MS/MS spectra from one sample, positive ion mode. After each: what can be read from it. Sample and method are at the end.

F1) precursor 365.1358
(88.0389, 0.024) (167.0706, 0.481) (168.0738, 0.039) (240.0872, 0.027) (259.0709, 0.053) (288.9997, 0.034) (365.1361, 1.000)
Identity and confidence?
Ion formula probably C20H22NaO5+. A better scan would help confirm this. Observed at 0.9 min.
Peak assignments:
- 365.1361 C20H22NaO5+ (precursor)
- 167.0706 C9H11O3+ loss of C11H11NaO2

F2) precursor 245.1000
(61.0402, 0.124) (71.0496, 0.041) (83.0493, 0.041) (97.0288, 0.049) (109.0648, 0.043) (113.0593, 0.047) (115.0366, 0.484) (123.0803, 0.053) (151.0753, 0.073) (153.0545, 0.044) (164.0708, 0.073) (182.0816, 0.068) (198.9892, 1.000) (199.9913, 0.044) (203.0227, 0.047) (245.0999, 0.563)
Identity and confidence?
Ion formula probably C9H18NaO6+. A better scan would help confirm this. Observed at 0.9 min.

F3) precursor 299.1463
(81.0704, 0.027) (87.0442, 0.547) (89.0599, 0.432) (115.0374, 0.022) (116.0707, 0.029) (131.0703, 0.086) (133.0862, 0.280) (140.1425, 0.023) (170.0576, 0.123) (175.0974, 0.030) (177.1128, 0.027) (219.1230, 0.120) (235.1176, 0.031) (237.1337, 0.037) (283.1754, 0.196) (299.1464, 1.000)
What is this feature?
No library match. No confident formula. Low-mass fragments fit 116.0707 C5H10NO2+, 89.0599 C4H9O2+, 87.0442 C4H7O2+, 81.0704 C6H9+. Observed at 1.0 min.

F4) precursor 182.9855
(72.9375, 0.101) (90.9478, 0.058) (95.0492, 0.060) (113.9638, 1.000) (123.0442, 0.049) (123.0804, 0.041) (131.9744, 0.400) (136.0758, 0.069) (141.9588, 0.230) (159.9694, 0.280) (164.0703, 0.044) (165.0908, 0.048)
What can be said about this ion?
Likely inorganic or metal-containing ion. Observed at 1.0 min.

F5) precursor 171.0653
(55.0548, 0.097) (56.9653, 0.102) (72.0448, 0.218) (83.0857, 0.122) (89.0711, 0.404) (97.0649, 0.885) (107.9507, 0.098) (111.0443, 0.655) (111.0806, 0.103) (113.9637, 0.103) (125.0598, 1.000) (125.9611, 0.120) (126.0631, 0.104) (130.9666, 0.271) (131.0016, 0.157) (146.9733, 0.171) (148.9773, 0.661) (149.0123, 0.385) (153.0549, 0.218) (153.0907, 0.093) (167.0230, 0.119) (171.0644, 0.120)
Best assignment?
Ion C8H11O4+, likely [M+H]+ of C8H10O4; structure open. Observed at 1.0 min.
Peak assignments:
- 171.0644 C8H11O4+ (precursor)
- 153.0549 C8H9O3+ loss of H2O
- 125.0598 C7H9O2+ loss of CH2O2
- 111.0443 C6H7O2+ loss of C2H4O2
- 97.0649 C6H9O+ loss of C2H2O3
- 83.0857 C6H11+ loss of C2O4
- 55.0548 C4H7+ loss of C4H4O4

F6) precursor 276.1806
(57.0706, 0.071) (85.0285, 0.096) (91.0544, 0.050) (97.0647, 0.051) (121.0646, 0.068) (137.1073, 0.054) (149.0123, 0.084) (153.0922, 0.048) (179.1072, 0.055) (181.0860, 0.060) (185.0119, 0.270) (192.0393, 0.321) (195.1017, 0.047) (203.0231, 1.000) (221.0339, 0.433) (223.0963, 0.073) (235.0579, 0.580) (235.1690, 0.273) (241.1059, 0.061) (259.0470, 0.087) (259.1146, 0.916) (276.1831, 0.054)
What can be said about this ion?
Ion formula probably C13H26NO5+. A better scan would help confirm this. Much of the strong signal is not assigned to this ion. Observed at 1.0 min.

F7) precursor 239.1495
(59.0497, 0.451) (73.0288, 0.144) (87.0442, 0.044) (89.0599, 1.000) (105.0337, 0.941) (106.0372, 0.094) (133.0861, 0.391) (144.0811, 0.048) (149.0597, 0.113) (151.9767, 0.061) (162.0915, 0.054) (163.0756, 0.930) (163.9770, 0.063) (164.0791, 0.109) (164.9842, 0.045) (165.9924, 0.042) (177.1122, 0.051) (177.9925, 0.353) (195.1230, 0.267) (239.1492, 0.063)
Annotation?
Tentatively pentaethylene glycol, OCCOCCOCCOCCOCCO or a related isomer (C10H22O6, [M+H]+). Observed at 1.0 min.
Peak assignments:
- 239.1492 C10H23O6+ (precursor)
- 195.1230 C8H19O5+ loss of C2H4O
- 177.1122 C8H17O4+ loss of C2H6O2
- 133.0861 C6H13O3+ loss of C4H10O3
- 105.0337 C7H5O+ loss of C3H18O5
- 89.0599 C4H9O2+ loss of C6H14O4
- 87.0442 C4H7O2+ loss of C6H16O4
- 73.0288 C3H5O2+ loss of C7H18O4
- 59.0497 C3H7O+ loss of C7H16O5
Ranked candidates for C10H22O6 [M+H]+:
- pentaethylene glycol, OCCOCCOCCOCCOCCO 26%
- not listed 74%

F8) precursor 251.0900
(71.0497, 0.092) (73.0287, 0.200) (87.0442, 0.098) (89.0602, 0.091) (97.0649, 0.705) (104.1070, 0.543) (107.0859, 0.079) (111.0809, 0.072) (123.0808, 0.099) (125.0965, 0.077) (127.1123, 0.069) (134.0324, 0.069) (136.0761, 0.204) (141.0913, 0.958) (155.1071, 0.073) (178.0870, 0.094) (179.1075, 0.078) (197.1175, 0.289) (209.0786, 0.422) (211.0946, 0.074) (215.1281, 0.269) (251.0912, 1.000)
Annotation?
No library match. No confident formula. Mass differences fit C2H2O to 209.0786. Low-mass fragments fit 155.1071 C9H15O2+, 127.1123 C8H15O+, 111.0809 C7H11O+, 107.0859 C8H11+, 104.1070 C5H14NO+, 89.0602 C4H9O2+, 87.0442 C4H7O2+, 73.0287 C3H5O2+, 71.0497 C4H7O+. Observed at 1.0 min.

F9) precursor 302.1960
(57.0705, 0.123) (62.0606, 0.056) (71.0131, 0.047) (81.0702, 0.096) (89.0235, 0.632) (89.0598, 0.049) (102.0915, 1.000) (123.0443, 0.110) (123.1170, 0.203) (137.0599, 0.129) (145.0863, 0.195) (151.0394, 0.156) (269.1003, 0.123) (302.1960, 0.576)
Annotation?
Ion formula probably C15H28NO5+. A better scan would help confirm this. Observed at 1.0 min.
Peak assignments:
- 302.1960 C15H28NO5+ (precursor)
- 151.0394 C8H7O3+ loss of C7H21NO2
- 145.0863 C7H13O3+ loss of C8H15NO2
- 137.0599 C8H9O2+ loss of C7H19NO3
- 123.1170 C9H15+ loss of C6H13NO5
- 123.0443 C7H7O2+ loss of C8H21NO3
- 102.0915 C5H12NO+
- 89.0598 C4H9O2+
- 89.0235 C3H5O3+
- 81.0702 C6H9+
- 71.0131 C3H3O2+
- 62.0606 C2H8NO+
- 57.0705 C4H9+
Ranked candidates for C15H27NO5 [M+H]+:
- CC1(C)CC(OC(=O)CCC(=O)O)CC(C)(C)N1CCO 16%
- CCON1C(C)(C)CC(OC(=O)CCC(=O)O)CC1(C)C 12%
- not listed 72%

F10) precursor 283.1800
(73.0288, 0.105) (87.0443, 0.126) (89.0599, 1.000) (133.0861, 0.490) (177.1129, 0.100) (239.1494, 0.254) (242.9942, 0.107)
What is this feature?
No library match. No confident formula. Low-mass fragments fit 89.0599 C4H9O2+, 73.0288 C3H5O2+. Observed at 1.0 min.

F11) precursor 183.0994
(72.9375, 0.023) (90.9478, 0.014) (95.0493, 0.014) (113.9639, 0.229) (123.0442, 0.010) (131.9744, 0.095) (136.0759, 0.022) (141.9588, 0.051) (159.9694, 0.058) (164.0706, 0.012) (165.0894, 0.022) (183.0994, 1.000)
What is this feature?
Ion formula C6H11N6O+; adduct and structure open. A better scan would help confirm this. Observed at 1.0 min.

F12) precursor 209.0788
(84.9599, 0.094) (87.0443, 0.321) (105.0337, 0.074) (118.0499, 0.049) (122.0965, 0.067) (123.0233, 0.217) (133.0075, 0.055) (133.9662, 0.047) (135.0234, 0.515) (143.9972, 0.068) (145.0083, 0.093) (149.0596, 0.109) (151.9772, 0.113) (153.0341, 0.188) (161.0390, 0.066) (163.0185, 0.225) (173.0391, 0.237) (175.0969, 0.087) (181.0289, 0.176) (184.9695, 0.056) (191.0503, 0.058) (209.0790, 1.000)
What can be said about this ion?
Ion formula probably C9H14NaO4+. Another ion of the same compound would help confirm this. Observed at 1.0 min.

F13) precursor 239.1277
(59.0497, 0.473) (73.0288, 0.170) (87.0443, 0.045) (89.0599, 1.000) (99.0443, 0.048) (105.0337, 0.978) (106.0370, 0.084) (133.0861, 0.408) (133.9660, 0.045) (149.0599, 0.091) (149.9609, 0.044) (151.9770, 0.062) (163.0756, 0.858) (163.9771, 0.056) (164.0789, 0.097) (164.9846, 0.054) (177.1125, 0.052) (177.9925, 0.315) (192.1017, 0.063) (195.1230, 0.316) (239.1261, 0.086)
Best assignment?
Ion C13H19O4+, likely [M+H]+ of C13H18O4; structure open. Class: Benzene and substituted derivatives. A better scan would help confirm this. Observed at 1.0 min.
Peak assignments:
- 239.1261 C13H19O4+ (precursor)
- 163.0756 C10H11O2+ loss of C3H8O2
- 149.0599 C9H9O2+ loss of C4H10O2
- 133.0861 C6H13O3+ loss of C7H6O
- 105.0337 C7H5O+ loss of C6H14O3
- 99.0443 C5H7O2+ loss of C8H12O2
- 89.0599 C4H9O2+ loss of C9H10O2
- 87.0443 C4H7O2+ loss of C9H12O2
- 73.0288 C3H5O2+ loss of C10H14O2
- 59.0497 C3H7O+ loss of C10H12O3

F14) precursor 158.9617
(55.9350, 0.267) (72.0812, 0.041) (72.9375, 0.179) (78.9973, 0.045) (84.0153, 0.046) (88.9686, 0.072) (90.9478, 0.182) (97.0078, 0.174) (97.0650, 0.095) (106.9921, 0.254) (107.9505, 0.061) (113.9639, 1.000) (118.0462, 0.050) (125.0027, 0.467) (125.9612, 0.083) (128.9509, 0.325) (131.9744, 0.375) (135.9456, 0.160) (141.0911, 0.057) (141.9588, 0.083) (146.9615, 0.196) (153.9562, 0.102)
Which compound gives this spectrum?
Likely inorganic or metal-containing ion. Observed at 1.0 min.

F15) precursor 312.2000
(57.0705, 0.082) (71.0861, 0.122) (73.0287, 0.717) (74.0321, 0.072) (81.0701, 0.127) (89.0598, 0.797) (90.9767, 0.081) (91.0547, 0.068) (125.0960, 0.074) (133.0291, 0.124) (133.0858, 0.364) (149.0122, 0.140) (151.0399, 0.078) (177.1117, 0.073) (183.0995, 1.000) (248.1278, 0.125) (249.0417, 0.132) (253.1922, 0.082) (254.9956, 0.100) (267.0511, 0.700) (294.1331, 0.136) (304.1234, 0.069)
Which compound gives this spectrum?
Ion formula probably C13H30NO7+. A better scan would help confirm this. Observed at 1.0 min.

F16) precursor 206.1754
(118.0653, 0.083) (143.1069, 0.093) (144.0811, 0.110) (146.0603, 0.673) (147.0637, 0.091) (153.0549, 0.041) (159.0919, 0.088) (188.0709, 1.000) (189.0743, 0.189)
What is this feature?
Ion formula probably C10H24NO3+. A better scan would help confirm this. Much of the strong signal is not assigned to this ion. Observed at 1.0 min.

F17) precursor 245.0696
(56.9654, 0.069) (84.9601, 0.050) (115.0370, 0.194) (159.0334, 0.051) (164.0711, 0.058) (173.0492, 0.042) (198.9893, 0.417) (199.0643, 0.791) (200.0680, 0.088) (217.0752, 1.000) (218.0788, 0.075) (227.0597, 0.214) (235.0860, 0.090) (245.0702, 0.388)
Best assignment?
Likely metal adduct ion. Observed at 1.0 min.

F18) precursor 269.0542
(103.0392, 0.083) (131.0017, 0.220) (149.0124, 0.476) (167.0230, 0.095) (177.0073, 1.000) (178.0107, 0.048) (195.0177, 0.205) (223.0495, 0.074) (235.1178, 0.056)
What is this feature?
Likely metal adduct ion. Observed at 1.0 min.

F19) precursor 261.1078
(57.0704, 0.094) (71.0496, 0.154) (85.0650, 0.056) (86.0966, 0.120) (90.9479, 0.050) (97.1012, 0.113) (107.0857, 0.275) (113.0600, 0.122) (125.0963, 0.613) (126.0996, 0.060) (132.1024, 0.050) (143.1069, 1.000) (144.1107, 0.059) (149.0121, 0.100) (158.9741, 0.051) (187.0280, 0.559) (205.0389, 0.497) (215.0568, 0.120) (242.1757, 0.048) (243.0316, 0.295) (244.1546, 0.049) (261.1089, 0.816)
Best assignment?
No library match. No confident formula. Low-mass fragments fit 132.1024 C6H14NO2+, 107.0857 C8H11+, 97.1012 C7H13+, 86.0966 C5H12N+, 71.0496 C4H7O+, 57.0704 C4H9+. Observed at 1.0 min.

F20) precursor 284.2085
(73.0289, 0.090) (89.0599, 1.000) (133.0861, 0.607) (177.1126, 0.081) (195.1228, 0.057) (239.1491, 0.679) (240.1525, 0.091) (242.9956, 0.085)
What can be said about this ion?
Tentatively 3,6,9,12,15-Pentaoxaheptadecan-1-ol, CCOCCOCCOCCOCCOCCO (C12H26O6, [M+NH4]+). Class: Organooxygen compounds. Observed at 1.0 min.
Peak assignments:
- 239.1491 C10H23O6+ loss of C2H7N
- 195.1228 C8H19O5+ loss of C4H11NO
- 133.0861 C6H13O3+ loss of C6H17NO3
- 89.0599 C4H9O2+ loss of C8H21NO4
- 73.0289 C3H5O2+
Ranked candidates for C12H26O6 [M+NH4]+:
- 3,6,9,12,15-Pentaoxaheptadecan-1-ol, CCOCCOCCOCCOCCOCCO 54%
- not listed 46%

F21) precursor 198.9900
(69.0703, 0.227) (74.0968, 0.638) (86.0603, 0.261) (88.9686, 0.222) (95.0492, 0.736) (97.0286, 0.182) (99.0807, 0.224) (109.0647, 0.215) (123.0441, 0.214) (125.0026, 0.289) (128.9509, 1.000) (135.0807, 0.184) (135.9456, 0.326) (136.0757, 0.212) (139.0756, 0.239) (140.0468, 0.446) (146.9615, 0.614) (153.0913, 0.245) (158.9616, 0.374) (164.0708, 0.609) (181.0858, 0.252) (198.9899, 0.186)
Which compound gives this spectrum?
Probably not a sample metabolite as such: iron adduct ion, FeC3H11O6+. Observed at 1.1 min.

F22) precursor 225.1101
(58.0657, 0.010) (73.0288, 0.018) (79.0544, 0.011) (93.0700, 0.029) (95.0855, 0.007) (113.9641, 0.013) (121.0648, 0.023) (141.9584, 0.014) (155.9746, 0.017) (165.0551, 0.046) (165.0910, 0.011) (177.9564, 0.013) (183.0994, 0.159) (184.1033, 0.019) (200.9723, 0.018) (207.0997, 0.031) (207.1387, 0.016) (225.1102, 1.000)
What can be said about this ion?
Ion C10H18NaO4+, likely [M+Na]+ of C10H18O4; structure open. A better scan would help confirm this. Observed at 1.1 min.
Peak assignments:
- 225.1102 C10H18NaO4+ (precursor)
- 207.0997 C10H16NaO3+ loss of H2O
- 183.0994 C8H16NaO3+ loss of C2H2O
- 165.0910 C10H13O2+ loss of H5NaO2
- 121.0648 C8H9O+ loss of C2H9NaO3
- 95.0855 C7H11+ loss of C3H7NaO4
- 93.0700 C7H9+ loss of C3H9NaO4
- 79.0544 C6H7+ loss of C4H11NaO4
- 73.0288 C3H5O2+ loss of C7H13NaO2

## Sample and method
Organism or sample type: Homo sapiens
MS platform: Q Exactive
This injection: method: C18 reverse phase, positive ESI, Q Exactive; time: day 3; extract: ethanol-water (9:1); material: feces
